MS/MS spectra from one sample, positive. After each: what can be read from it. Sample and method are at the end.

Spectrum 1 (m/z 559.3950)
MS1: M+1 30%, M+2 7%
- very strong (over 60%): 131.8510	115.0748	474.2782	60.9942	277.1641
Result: Ion formula C29H55N2O8+; adduct and structure open. Another ion of the same compound would help confirm this. Retention time: 4.1 min. Energy setting: 30.

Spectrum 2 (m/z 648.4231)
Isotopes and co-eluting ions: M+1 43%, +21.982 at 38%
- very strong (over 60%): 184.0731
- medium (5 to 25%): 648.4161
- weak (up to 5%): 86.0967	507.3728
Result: Tentative composition C33H63NO9P+. A better scan would help confirm this. Retention time: 4.1 min. Energy setting: 30.
Peaks:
- 648.4161 C33H63NO9P+ precursor
- 184.0731 C5H15NO4P+

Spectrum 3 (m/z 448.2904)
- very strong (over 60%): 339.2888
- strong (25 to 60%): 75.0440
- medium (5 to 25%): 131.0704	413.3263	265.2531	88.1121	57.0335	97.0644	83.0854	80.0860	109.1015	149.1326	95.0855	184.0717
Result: Formula candidates: C22H42NO8+ 0.71. If C22H42NO8+: main product ions: 339.2888 C21H39O3+, 265.2531 C18H33O+, 149.1326 C11H17+, 131.0704 C6H11O3+, 109.1015 C8H13+, 97.0644 C6H9O+, 95.0855 C7H11+, 83.0854 C6H11+, 75.0440 C3H7O2+, 57.0335 C3H5O+. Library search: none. The spectrum may be mixed. Retention time: 4.1 min. Energy setting: 30.

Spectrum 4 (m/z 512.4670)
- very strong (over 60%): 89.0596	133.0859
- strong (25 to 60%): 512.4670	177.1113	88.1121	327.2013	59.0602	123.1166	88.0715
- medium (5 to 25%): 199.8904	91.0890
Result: Tentative composition C31H62NO4+. This spectrum alone may not be enough to confirm it. The spectrum may be mixed. Retention time: 4.1 min. Energy setting: 30.
Peaks:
- 512.4670 C31H62NO4+ precursor
- 123.1166 C9H15+
- 88.1121 C5H14N+

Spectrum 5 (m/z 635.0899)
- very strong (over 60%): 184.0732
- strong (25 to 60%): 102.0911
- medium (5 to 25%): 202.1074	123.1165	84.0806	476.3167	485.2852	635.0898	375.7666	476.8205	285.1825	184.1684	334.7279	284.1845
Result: By mass alone: 123.1165 C9H15+, 102.0911 C5H12NO+, 84.0806 C5H10N+. No confident formula. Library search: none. The spectrum may be mixed. Retention time: 4.1 min. Energy setting: 30.

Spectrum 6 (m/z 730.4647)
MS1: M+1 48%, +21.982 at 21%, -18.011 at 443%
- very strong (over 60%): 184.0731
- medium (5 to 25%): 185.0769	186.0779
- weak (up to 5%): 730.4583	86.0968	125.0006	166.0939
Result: Ion C38H69NO10P+, likely [M+H]+ of C38H68NO10P; structure open. Class: Glycerophospholipids. Retention time: 4.1 min. Energy setting: 30.
Peaks:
- 730.4583 C38H69NO10P+ precursor
- 184.0731 C5H15NO4P+

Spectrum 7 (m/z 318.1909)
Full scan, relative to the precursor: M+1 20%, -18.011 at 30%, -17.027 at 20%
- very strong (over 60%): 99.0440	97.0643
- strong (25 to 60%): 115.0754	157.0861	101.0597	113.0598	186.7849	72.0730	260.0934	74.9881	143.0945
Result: Tentative composition C15H28NO6+. Retention time: 4.1 min. Energy setting: 30.
Peaks:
- 157.0861 C8H13O3+
- 115.0754 C6H11O2+
- 113.0598 C6H9O2+
- 101.0597 C5H9O2+
- 99.0440 C5H7O2+
- 97.0643 C6H9O+

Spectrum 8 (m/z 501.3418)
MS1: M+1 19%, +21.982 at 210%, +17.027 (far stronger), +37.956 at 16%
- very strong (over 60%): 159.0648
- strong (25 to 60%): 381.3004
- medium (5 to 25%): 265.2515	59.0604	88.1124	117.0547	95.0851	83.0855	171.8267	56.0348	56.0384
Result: Tentatively 2,3-diacetyloxypropyl 9-acetyloxyoctadecanoate, CCCCCCCCCC(CCCCCCCC(=O)OCC(COC(C)=O)OC(C)=O)OC(C)=O or a related isomer (C27H48O8, [M+H]+). Retention time: 4.1 min. Energy setting: 30.
Peaks:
- 381.3004 C23H41O4+
- 265.2515 C18H33O+
- 159.0648 C7H11O4+
- 117.0547 C5H9O3+
- 95.0851 C7H11+
- 83.0855 C6H11+
Candidates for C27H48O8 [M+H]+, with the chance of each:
- 2,3-diacetyloxypropyl 12-acetyloxyoctadecanoate, CCCCCCC(CCCCCCCCCCC(=O)OCC(COC(C)=O)OC(C)=O)OC(C)=O: 0.30
- CCCCCCCC(CCCCCCCCCC(=O)OCC(COC(C)=O)OC(C)=O)OC(C)=O: 0.11
- 1,3-diacetyloxypropan-2-yl 10-acetyloxyoctadecanoate, CCCCCCCCC(CCCCCCCCC(=O)OC(COC(C)=O)COC(C)=O)OC(C)=O: 0.08
- 2,3-diacetyloxypropyl 9-acetyloxyoctadecanoate, CCCCCCCCCC(CCCCCCCC(=O)OCC(COC(C)=O)OC(C)=O)OC(C)=O: 0.06
- 2,3-diacetyloxypropyl 10-acetyloxyoctadecanoate, CCCCCCCCC(CCCCCCCCC(=O)OCC(COC(C)=O)OC(C)=O)OC(C)=O: 0.04
- other: 0.41

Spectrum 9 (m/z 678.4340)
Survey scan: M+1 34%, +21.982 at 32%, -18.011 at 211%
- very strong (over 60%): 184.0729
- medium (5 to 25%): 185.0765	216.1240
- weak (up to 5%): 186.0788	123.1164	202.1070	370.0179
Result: Tentatively the lipid PC 26:2;O2 (C34H64NO10P, [M+H]+). Retention time: 4.1 min. Energy setting: 30.
Peaks:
- 184.0729 C5H15NO4P+
- 123.1164 C9H15+

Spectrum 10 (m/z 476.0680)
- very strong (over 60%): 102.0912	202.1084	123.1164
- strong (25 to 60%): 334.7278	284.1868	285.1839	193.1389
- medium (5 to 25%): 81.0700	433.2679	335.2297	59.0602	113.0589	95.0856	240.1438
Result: By mass alone: 123.1164 C9H15+, 102.0912 C5H12NO+, 95.0856 C7H11+, 81.0700 C6H9+, 59.0602 C2H7N2+. No confident formula. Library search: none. The spectrum may be mixed. Retention time: 4.1 min. Energy setting: 30.

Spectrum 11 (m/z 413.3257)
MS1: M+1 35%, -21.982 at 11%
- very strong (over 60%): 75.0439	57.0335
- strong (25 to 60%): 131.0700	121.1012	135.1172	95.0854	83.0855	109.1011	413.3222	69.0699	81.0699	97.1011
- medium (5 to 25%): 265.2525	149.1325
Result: Ion C24H45O5+, likely [M+H]+ of C24H44O5; structure open. Retention time: 4.1 min. Energy setting: 30.
Peaks:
- 413.3222 C24H45O5+ precursor
- 265.2525 C18H33O+
- 149.1325 C11H17+
- 135.1172 C10H15+
- 131.0700 C6H11O3+
- 121.1012 C9H13+
- 109.1011 C8H13+
- 97.1011 C7H13+
- 95.0854 C7H11+
- 83.0855 C6H11+
- 81.0699 C6H9+
- 75.0439 C3H7O2+
- 69.0699 C5H9+
- 57.0335 C3H5O+

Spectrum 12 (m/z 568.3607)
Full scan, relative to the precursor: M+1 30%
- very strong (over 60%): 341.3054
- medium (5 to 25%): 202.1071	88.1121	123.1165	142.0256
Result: Formula candidates: C27H55NO9P+ 0.82; C32H51NNaO6+ 0.08. The first would be C27H54NO9P as [M+H]+. If C27H55NO9P+: fragment formulas: 341.3054 C21H41O3+, 202.1071 C9H16NO4+, 142.0256 C2H9NO4P+, 123.1165 C9H15+, 88.1121 C5H14N+. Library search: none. Retention time: 4.1 min. Energy setting: 30.

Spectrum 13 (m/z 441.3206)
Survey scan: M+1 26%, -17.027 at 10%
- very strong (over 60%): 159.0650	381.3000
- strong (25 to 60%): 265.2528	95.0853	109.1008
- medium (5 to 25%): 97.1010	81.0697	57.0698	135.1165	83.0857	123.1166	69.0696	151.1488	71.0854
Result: Ion C25H45O6+, likely [M+H]+ of C25H44O6; structure open. Retention time: 4.1 min. Energy setting: 30.
Peaks:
- 381.3000 C23H41O4+ (loss of C2H4O2)
- 265.2528 C18H33O+
- 159.0650 C7H11O4+
- 151.1488 C11H19+
- 135.1165 C10H15+
- 123.1166 C9H15+
- 109.1008 C8H13+
- 97.1010 C7H13+
- 95.0853 C7H11+
- 83.0857 C6H11+
- 81.0697 C6H9+
- 71.0854 C5H11+
- 69.0696 C5H9+
- 57.0698 C4H9+

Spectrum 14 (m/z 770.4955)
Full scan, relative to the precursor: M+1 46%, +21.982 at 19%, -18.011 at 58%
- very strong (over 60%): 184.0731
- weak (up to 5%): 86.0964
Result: Probably PS 35:4, C41H72NO10P, as [M+H]+. Retention time: 4.1 min. Energy setting: 30.
Peaks:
- 184.0731 C5H15NO4P+

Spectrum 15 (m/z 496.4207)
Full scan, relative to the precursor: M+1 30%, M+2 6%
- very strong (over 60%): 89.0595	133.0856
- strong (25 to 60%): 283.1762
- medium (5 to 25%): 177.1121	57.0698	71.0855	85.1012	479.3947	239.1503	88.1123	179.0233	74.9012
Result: Ion C26H58NO7+, likely [M+NH4]+ of C26H54O7; structure open. Retention time: 4.1 min. Energy setting: 30.
Peaks:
- 479.3947 C26H55O7+ (loss of NH3)
- 85.1012 C6H13+
- 71.0855 C5H11+
- 57.0698 C4H9+
Candidates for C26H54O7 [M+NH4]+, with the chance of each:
- 3,6,9,12,15,18-Hexaoxadotriacontan-1-ol, CCCCCCCCCCCCCCOCCOCCOCCOCCOCCOCCO: 0.30
- CCCCCCCCCCCCC(C)OCCOCCOCCOCCOCCOCCO (in silico): 0.07
- other: 0.63

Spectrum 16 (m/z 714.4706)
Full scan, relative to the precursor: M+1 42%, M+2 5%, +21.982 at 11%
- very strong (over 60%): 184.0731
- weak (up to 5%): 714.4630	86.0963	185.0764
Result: Tentative composition C38H69NO9P+. Class: Glycerophospholipids. A better scan would help confirm this. Retention time: 4.1 min. Energy setting: 30.
Peaks:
- 714.4630 C38H69NO9P+ precursor
- 184.0731 C5H15NO4P+

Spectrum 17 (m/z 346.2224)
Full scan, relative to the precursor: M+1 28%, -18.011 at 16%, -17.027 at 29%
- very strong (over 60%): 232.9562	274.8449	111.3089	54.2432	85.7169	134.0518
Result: Tentative composition C17H32NO6+. A better scan would help confirm this. Some main peaks are unassigned, so the spectrum may be mixed. Retention time: 4.1 min. Energy setting: 30.

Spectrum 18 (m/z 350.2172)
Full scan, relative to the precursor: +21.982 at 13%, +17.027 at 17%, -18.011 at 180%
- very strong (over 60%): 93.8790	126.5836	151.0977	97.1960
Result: Tentative composition C16H32NO7+. A better scan would help confirm this. Some main peaks are unassigned, so the spectrum may be mixed. Retention time: 4.1 min. Energy setting: 30.

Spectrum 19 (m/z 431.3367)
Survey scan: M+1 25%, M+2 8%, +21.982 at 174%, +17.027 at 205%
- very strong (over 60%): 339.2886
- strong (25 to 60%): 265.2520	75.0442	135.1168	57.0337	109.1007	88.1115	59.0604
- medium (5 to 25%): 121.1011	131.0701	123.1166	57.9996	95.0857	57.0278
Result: Ion C24H47O6+, likely [M+H]+ of C24H46O6; structure open. Class: Glycerolipids. Retention time: 4.1 min. Energy setting: 30.
Peaks:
- 339.2886 C21H39O3+ (loss of C3H8O3)
- 265.2520 C18H33O+
- 135.1168 C10H15+
- 131.0701 C6H11O3+
- 123.1166 C9H15+
- 121.1011 C9H13+
- 109.1007 C8H13+
- 95.0857 C7H11+
- 75.0442 C3H7O2+
- 57.0337 C3H5O+
Candidates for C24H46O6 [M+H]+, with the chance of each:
- Diglyceryl monooleate, CCCCCCCCC=CCCCCCCCC(=O)OCC(O)COCC(O)CO: 0.28
- CCCCCCCCC=CCCCCCCCC(=O)OC(CO)COCC(O)CO: 0.03
- other: 0.69

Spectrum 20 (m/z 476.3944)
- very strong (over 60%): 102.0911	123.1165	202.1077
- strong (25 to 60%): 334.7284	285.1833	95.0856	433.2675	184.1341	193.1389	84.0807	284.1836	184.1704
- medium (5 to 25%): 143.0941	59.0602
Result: Formula candidates: C26H54NO6+ 0.69. If C26H54NO6+: main product ions: 202.1077 C9H16NO4+, 123.1165 C9H15+, 95.0856 C7H11+. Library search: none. The spectrum may be mixed. Retention time: 4.1 min. Energy setting: 30.

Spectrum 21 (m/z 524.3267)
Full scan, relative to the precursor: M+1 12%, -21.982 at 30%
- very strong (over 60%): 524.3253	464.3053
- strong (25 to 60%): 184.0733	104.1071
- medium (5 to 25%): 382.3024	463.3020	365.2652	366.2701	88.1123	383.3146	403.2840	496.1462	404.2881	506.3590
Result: Neutral losses: C2H4O2 to 464.3053. By mass alone: 104.1071 C5H14NO+, 88.1123 C5H14N+. Commonly read as 104.1071 (choline), though other structures fit. No confident formula. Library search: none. Retention time: 4.1 min. Energy setting: 30.

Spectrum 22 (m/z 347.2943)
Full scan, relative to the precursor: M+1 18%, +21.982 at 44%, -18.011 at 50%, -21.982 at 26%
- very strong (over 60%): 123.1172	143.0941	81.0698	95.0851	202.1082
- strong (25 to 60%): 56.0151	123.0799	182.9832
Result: Ion formula C23H39O2+; adduct and structure open. A better scan would help confirm this. Retention time: 4.1 min. Energy setting: 30.
Peaks:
- 123.1172 C9H15+
- 123.0799 C8H11O+
- 95.0851 C7H11+
- 81.0698 C6H9+
Candidates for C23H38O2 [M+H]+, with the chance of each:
- CC(CC(=O)O)C1CCC2C3CCC4CCCCC4(C)C3CCC12C: 0.04
- COC(=O)C(CC=C(C)CCC=C(C)C)CC=C(C)CCC=C(C)C: 0.04
- CCC1(C(=O)OC)CCC2C3CCC4CCCCC4(C)C3CCC21C: 0.03
- other: 0.89

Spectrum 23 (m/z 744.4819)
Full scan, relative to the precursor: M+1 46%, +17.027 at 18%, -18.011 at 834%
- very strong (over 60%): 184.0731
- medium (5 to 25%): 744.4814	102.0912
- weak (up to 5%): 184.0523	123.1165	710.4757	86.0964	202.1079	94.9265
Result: Probably PS 33:3, C39H70NO10P, as [M+H]+. A better scan would help confirm this. Retention time: 4.1 min. Energy setting: 30.
Peaks:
- 744.4814 C39H71NO10P+ precursor
- 184.0731 C5H15NO4P+
- 102.0912 C5H12NO+

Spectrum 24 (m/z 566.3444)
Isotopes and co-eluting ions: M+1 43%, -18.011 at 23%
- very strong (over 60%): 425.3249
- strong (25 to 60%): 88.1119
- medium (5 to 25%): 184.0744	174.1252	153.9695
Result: Tentative composition C27H53NO9P+. A better scan would help confirm this. Retention time: 4.1 min. Energy setting: 30.
Peaks:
- 425.3249 C25H45O5+
- 184.0744 C12H10NO+
- 88.1119 C5H14N+

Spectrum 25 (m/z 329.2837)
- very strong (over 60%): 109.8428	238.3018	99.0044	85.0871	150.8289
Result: Tentative composition C23H37O+. Another ion of the same compound would help confirm this. Some main peaks are unassigned, so the spectrum may be mixed. The spectrum may be mixed. Retention time: 4.1 min. Energy setting: 30.

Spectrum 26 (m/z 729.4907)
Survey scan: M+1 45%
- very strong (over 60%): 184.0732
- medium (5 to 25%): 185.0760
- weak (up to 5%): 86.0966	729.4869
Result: No confident formula. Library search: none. Retention time: 4.1 min. Energy setting: 30.

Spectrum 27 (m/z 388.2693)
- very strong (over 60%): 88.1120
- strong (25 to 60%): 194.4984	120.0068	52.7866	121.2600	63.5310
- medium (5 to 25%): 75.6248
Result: Tentative composition C20H38NO6+. Another ion of the same compound would help confirm this. Some main peaks are unassigned, so the spectrum may be mixed. The spectrum may be mixed. Retention time: 4.1 min. Energy setting: 30.

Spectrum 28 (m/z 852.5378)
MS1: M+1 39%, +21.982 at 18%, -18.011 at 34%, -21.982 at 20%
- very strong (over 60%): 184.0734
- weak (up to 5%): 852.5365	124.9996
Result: Tentative composition C46H79NO11P+. Class: Glycerophospholipids. Retention time: 4.1 min. Energy setting: 30.
Peaks:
- 852.5365 C46H79NO11P+ precursor
- 184.0734 C5H15NO4P+

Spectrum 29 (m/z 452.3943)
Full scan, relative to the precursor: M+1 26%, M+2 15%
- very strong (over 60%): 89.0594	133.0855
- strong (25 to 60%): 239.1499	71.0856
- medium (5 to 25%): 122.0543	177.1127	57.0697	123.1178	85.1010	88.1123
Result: [M+NH4]+ of C24H50O6; probably CCCCCCCCCCCCCCOCCOCCOCCOCCOCCO or a near isomer. Class: Organooxygen compounds. Retention time: 4.1 min. Energy setting: 30.
Peaks:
- 85.1010 C6H13+
- 71.0856 C5H11+
- 57.0697 C4H9+
Candidates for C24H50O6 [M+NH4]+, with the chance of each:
- CCCCCCCCCCCCCCOCCOCCOCCOCCOCCO: 0.73
- other: 0.27

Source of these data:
Sample origin: Caenorhabditis elegans
Acquired on: Thermo Orbitrap ID-X Tribrid
Sample metadata: material: whole worms (day 1 adults); time: day 1 adult; method: positive mode lipidomics, C18; medium: NGM plates with OP50, 51 mM NaCl; genotype: osm-8(dr170) ptr-23(dr180) double mutant; chromatography: Reversed phase; Thermo Accucore Vanquish C18+ UHPLC (100 x 2.1mm, 1.5um)
Project: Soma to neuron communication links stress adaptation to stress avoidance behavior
